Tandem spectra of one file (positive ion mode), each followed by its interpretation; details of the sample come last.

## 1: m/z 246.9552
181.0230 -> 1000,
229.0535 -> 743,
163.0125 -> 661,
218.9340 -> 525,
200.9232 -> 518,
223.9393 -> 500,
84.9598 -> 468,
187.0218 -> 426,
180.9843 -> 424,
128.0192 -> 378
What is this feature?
Likely inorganic or metal-containing ion. This scan alone may not settle the call. RT 0.8 min.

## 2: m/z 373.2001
373.1987 -> 1000 (C22H29O5+ (precursor)),
355.1914 -> 122,
93.0699 -> 109 (C7H9+),
313.1797 -> 109 (C20H25O3+ (C2H4O2 lost)),
135.0803 -> 103 (C9H11O+),
295.1684 -> 102 (C20H23O2+ (C2H6O3 lost)),
121.1012 -> 100 (C9H13+),
341.1738 -> 98 (C21H25O4+ (CH4O lost)),
107.0855 -> 97 (C8H11+),
133.1013 -> 78 (C10H13+)
What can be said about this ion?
Best ion formula, uncertain: C22H29O5+. RT 9.9 min.

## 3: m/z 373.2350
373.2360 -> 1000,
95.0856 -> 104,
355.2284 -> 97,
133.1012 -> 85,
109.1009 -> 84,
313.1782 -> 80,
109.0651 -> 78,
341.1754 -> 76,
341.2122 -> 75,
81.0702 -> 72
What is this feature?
Best ion formula, uncertain: C18H38KO5+. This ion alone may not settle the call. RT 10.4 min.

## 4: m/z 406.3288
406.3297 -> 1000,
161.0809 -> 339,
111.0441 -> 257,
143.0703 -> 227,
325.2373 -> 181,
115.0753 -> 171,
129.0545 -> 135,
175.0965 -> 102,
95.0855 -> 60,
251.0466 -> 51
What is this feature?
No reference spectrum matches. No confident formula. By mass alone: 161.0809 C7H13O4+, 143.0703 C7H11O3+, 129.0545 C6H9O3+, 115.0753 C6H11O2+, 111.0441 C6H7O2+, 95.0855 C7H11+. RT 11.0 min.

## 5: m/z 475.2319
475.2353 -> 1000 (C26H35O8+ (precursor)),
107.0855 -> 227 (C8H11+),
95.0855 -> 215 (C7H11+),
157.1012 -> 183 (C12H13+),
145.1011 -> 181 (C11H13+),
133.1012 -> 168 (C10H13+),
119.0853 -> 160 (C9H11+),
159.1171 -> 152 (C12H15+),
173.0959 -> 144 (C12H13O+),
195.1171 -> 143 (C15H15+)
What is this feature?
Best ion formula, uncertain: C26H35O8+. RT 8.7 min.

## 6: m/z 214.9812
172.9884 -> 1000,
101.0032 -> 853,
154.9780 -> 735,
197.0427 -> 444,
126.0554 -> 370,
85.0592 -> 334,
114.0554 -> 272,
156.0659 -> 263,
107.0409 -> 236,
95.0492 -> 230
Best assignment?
Likely inorganic or metal-containing ion. This scan alone may not settle the call. RT 0.9 min.

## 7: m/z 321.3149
321.3151 -> 1000 (C22H41O+ (precursor)),
97.1011 -> 364 (C7H13+),
81.0699 -> 362 (C6H9+),
83.0856 -> 351 (C6H11+),
95.0855 -> 309 (C7H11+),
109.1013 -> 222 (C8H13+),
121.1012 -> 200 (C9H13+),
303.3048 -> 192 (C22H39+ (H2O lost)),
123.1169 -> 164 (C9H15+),
111.1168 -> 157 (C8H15+)
Identity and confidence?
Ion C22H41O+, likely [M+H-H2O]+ of C22H42O2; structure open. Class: Fatty Acyls. RT 12.6 min.

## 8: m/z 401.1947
401.1943 -> 1000 (C23H29O6+ (precursor)),
383.1821 -> 148,
355.1918 -> 92,
121.1015 -> 80 (C9H13+),
95.0858 -> 69 (C7H11+),
119.0859 -> 63 (C9H11+),
341.1767 -> 60,
295.1683 -> 59 (C20H23O2+),
295.1338 -> 59 (C19H19O3+),
157.1019 -> 58 (C12H13+)
Annotation?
Best ion formula, uncertain: C23H29O6+. This scan alone may not settle the call. RT 9.0 min.

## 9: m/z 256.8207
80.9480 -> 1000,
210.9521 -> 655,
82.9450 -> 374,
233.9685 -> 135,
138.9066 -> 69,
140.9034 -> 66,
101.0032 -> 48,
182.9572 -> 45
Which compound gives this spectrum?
Likely inorganic or metal-containing ion. RT 0.8 min.

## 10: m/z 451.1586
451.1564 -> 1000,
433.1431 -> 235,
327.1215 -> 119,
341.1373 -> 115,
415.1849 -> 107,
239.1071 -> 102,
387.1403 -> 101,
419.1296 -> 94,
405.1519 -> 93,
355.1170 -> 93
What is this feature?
Probably not a sample metabolite as such: calcium adduct ion, CaC16H31N2O10+. RT 5.5 min.

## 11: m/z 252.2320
150.0267 -> 1000,
149.0233 -> 751,
95.0855 -> 637 (C7H11+),
81.0700 -> 502 (C6H9+),
217.1951 -> 436 (C16H25+ (H2O + NH3 lost)),
109.1012 -> 327 (C8H13+),
235.2056 -> 278 (C16H27O+ (NH3 lost)),
252.2319 -> 244 (C16H30NO+ (precursor)),
83.0856 -> 208 (C6H11+),
133.1011 -> 200 (C10H13+)
Identity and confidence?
Best ion formula, uncertain: C16H30NO+. RT 10.1 min.

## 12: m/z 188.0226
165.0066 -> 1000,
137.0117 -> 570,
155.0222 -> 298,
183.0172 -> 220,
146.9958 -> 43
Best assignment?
Probably not a sample metabolite as such: calcium adduct ion, CaC5H10NO4+. RT 0.9 min.

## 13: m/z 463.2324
107.0858 -> 1000 (C8H11+),
109.0650 -> 970 (C7H9O+),
119.0857 -> 959 (C9H11+),
121.1016 -> 863 (C9H13+),
133.1013 -> 828 (C10H13+),
385.2025 -> 783,
159.0806 -> 713 (C11H11O+),
413.1955 -> 692 (C24H29O6+ (CH6O2 lost)),
173.0962 -> 649 (C12H13O+),
371.1855 -> 647 (C22H27O5+ (C3H8O3 lost))
Which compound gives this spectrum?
Best ion formula, uncertain: C25H35O8+. RT 8.9 min.

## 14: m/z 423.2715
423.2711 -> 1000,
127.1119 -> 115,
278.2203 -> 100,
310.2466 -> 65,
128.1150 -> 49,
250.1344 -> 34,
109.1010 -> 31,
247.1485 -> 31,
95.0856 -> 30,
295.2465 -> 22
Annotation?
Best ion formula, uncertain: C22H40NaO6+. RT 11.1 min.

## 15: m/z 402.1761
367.1023 -> 1000,
321.0974 -> 752 (C16H17O7+ (C2H11NO2 lost)),
367.1396 -> 689 (C18H23O8+ (H2O + NH3 lost)),
349.0916 -> 663,
339.1077 -> 597 (C16H19O8+ (C2H9NO lost)),
349.1285 -> 587 (C18H21O7+ (2 H2O + NH3 lost)),
385.1083 -> 515,
303.1229 -> 454 (C17H19O5+ (CH9NO4 lost)),
303.0864 -> 420 (C16H15O6+ (C2H13NO3 lost)),
321.1330 -> 392 (C17H21O6+ (CH7NO3 lost))
Identity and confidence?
Ion C18H28NO9+, likely [M+NH4]+ of C18H24O9; structure open. RT 2.8 min.

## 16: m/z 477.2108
477.2133 -> 1000 (C25H33O9+ (precursor)),
133.1011 -> 127 (C10H13+),
445.1835 -> 119,
119.0858 -> 109 (C9H11+),
107.0858 -> 103 (C8H11+),
145.1017 -> 87 (C11H13+),
81.0702 -> 86 (C6H9+),
121.1011 -> 86 (C9H13+),
279.1391 -> 84,
399.1753 -> 82
What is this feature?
Best ion formula, uncertain: C25H33O9+. This scan alone may not settle the call. RT 8.5 min.

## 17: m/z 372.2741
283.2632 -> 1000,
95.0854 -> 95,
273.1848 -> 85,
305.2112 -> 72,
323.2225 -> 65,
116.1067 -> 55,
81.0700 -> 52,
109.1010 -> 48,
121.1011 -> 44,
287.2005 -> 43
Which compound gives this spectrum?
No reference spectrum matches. Tentative formulas, best first: C20H38NO5+ (score 0.87, explains 97%). If C20H38NO5+: peaks explained: 323.2225 C19H31O4+, 305.2112 C19H29O3+, 287.2005 C19H27O2+, 283.2632 C18H35O2+, 273.1848 C18H25O2+, 121.1011 C9H13+, 109.1010 C8H13+, 95.0854 C7H11+, 81.0700 C6H9+. RT 10.6 min.

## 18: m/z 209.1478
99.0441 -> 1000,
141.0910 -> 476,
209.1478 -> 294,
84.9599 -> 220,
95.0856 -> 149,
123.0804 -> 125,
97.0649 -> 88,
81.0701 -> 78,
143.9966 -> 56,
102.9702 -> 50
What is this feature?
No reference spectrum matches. No confident formula. RT 1.1 min.

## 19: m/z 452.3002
259.0965 -> 1000,
291.1232 -> 890,
435.2743 -> 845 (C25H39O6+ (NH3 lost)),
263.1278 -> 475 (C15H19O4+),
371.2580 -> 355 (C24H35O3+ (CH7NO3 lost)),
389.2698 -> 334,
249.1121 -> 312 (C14H17O4+),
153.0909 -> 274 (C9H13O2+),
339.2325 -> 239 (C23H31O2+),
399.2530 -> 223 (C25H35O4+ (2 H2O + NH3 lost))
Identity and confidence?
Ion C25H42NO6+, likely [M+NH4]+ of C25H38O6; structure open. RT 10.8 min.

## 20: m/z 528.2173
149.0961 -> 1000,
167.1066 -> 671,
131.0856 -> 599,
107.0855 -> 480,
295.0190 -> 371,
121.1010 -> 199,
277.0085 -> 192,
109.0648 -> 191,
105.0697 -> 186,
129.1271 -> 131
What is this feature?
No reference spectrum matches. Tentative formulas, best first: C25H39NO7PS+ (score 0.11, explains 100%). By mass alone: 167.1066 C10H15O2+, 149.0961 C10H13O+, 131.0856 C10H11+, 129.1271 C8H17O+, 121.1010 C9H13+, 109.0648 C7H9O+, 107.0855 C8H11+, 105.0697 C8H9+. RT 11.3 min.

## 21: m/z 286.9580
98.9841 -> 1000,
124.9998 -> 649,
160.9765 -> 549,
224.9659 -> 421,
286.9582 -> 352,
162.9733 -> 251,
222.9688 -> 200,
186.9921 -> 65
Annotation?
Likely Tris(2-chloroethyl) phosphate, O=P(OCCCl)(OCCCl)OCCCl (C6H12Cl3O4P, [M+H]+). Class: Organic phosphoric acids and derivatives. What was isolated is the M+2 isotope of that ion. RT 7.4 min.

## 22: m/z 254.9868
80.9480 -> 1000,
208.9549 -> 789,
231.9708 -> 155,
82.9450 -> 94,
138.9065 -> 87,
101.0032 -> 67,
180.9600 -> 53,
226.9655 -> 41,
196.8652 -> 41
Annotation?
Likely inorganic or metal-containing ion. RT 0.8 min.

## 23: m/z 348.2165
348.2183 -> 1000 (C20H30NO4+ (precursor)),
331.1893 -> 230,
285.1853 -> 155 (C19H25O2+ (CH5NO2 lost)),
313.1772 -> 148,
111.0442 -> 146 (C6H7O2+),
129.0547 -> 109 (C6H9O3+),
161.0814 -> 89 (C7H13O4+),
81.0701 -> 83 (C6H9+),
320.2238 -> 79,
115.0756 -> 75 (C6H11O2+)
What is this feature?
Composition C20H30NO4+; not identified further. RT 9.7 min.

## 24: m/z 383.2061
319.1535 -> 1000 (C18H23O5+ (C2H8O2 lost)),
273.1478 -> 330 (C17H21O3+),
337.1657 -> 248,
255.1393 -> 235,
351.1833 -> 216,
163.0277 -> 175,
231.1383 -> 146 (C15H19O2+),
365.1992 -> 138,
133.1012 -> 133 (C10H13+),
245.1536 -> 114 (C16H21O2+)
Which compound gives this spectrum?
Best ion formula, uncertain: C20H31O7+. RT 9.5 min.

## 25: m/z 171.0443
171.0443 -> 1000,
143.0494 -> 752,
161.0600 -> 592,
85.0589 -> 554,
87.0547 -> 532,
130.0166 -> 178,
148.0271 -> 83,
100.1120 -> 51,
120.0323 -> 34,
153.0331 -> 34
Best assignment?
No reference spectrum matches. No confident formula. Precursor loses CO to 143.0494. RT 0.8 min.

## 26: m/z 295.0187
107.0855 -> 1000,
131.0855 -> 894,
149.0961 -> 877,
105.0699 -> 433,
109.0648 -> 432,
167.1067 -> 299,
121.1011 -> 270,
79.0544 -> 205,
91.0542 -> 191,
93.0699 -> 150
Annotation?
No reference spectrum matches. No confident formula. By mass alone: 93.0699 C7H9+, 91.0542 C7H7+, 79.0544 C6H7+. Possible markers: 91.0542 (benzyl or tropylium). RT 9.2 min.

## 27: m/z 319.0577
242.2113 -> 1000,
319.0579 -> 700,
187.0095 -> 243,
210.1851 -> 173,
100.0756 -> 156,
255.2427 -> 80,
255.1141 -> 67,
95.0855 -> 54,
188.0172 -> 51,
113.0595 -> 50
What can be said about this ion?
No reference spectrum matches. No confident formula. By mass alone: 100.0756 C5H10NO+, 95.0855 C7H11+. RT 9.4 min.

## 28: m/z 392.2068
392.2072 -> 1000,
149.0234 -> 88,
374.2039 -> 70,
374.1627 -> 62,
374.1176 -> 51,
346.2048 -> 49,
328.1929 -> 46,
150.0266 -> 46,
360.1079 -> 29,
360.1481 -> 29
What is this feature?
Best ion formula, uncertain: C21H30NO6+. This scan alone may not settle the call. RT 4.5 min.

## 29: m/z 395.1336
395.1315 -> 1000 (C19H23O9+ (precursor)),
377.1605 -> 458,
331.1542 -> 437,
359.1492 -> 342,
313.1434 -> 310,
271.1331 -> 306 (C17H19O3+),
317.1393 -> 273 (C18H21O5+ (CH2O4 lost)),
257.1174 -> 270 (C16H17O3+),
299.1279 -> 250 (C18H19O4+ (CH4O5 lost)),
285.1482 -> 235
What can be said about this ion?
Ion C19H23O9+, likely [M+H]+ of C19H22O9; structure open. RT 5.3 min.

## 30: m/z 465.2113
465.2124 -> 1000 (C24H33O9+ (precursor)),
309.1492 -> 175,
123.0804 -> 173 (C8H11O+),
173.0965 -> 162 (C12H13O+),
187.1125 -> 150 (C13H15O+),
355.1529 -> 140 (C21H23O5+),
109.0648 -> 139 (C7H9O+),
369.1696 -> 139 (C22H25O5+ (C2H8O4 lost)),
447.1961 -> 139,
119.0856 -> 137 (C9H11+)
Which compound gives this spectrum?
Best ion formula, uncertain: C24H33O9+. RT 8.3 min.
Possible structures for C24H32O9 [M+H]+ (probability): CC(=O)OCC12C(O)C(OC(C)=O)C(C)C3(CC(c4ccoc4)OC3O)C1CCCC21CO1, p=0.10; other, p=0.90

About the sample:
Source given for the study: environmental samples
Mass spectrometer: Q Exactive
Study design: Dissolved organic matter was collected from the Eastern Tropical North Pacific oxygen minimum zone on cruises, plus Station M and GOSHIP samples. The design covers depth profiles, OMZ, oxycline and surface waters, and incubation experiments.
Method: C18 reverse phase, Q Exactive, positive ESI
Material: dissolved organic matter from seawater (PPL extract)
Extract: solid phase extraction (PPL), methanol
Dataset: Lab ETNP 2017 and 2018
